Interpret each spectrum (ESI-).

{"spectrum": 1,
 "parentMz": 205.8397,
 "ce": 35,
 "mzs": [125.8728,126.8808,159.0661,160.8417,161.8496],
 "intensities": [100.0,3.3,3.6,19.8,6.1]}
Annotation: Likely inorganic or metal-containing ion. Confidence 0.80. RT = 108 s

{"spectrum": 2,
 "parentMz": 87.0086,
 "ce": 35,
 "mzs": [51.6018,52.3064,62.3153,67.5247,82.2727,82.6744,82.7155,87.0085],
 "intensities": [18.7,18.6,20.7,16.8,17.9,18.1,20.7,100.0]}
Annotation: Ion formula probably C3H3O3-. This ion alone may not settle the call. Some main peaks are unassigned, so the spectrum may be mixed. RT = 107 s

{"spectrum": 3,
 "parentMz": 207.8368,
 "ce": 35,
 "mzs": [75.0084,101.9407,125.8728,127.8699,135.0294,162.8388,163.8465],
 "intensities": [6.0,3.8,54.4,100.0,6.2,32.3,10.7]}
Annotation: Likely inorganic or metal-containing ion. Confidence 0.80. RT = 107 s

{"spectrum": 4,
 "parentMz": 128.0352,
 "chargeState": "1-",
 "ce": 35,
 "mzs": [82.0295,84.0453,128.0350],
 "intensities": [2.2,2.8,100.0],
 "ion": ["C4H4NO- loss of CH2O2","C4H6NO- loss of CO2","C5H6NO3- precursor"]}
Annotation: The ion is C5H6NO3-. Likely class: Carboxylic acids and derivatives. Confidence 1.00. RT = 108 s

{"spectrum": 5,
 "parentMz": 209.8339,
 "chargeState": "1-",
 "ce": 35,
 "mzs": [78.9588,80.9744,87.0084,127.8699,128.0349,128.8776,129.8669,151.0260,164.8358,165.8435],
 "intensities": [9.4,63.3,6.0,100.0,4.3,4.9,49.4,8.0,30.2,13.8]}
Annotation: Likely inorganic or metal-containing ion. Confidence 0.80. RT = 109 s

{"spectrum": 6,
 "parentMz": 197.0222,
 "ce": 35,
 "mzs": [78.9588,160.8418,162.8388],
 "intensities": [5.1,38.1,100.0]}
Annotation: Likely inorganic or metal-containing ion. Confidence 0.80. The spectrum may be mixed. RT = 105 s

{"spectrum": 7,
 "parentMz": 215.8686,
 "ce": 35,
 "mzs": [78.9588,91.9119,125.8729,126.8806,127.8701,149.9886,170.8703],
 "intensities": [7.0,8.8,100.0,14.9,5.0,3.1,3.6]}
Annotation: Likely inorganic or metal-containing ion. Confidence 0.80. RT = 105 s

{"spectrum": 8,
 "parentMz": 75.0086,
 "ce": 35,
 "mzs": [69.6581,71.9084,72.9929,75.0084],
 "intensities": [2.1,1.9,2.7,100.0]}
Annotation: C2H3O3-; most likely C2H4O3 as [M-H]-. No structure assigned. RT = 107 s

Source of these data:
Organism or sample type: Homo sapiens
Instrument: Thermo Fusion Tribrid Orbitrap
Clinical group: ulcerative colitis
Treatment: before FMT-AID
Material: colon biopsy
Run details: factor: Pre-FMT; sample source: Biopsy; chromatography: Reversed phase; ACQUITY UPLC CSH C18 (100 x 1 mm, 1.7 um)
Dataset: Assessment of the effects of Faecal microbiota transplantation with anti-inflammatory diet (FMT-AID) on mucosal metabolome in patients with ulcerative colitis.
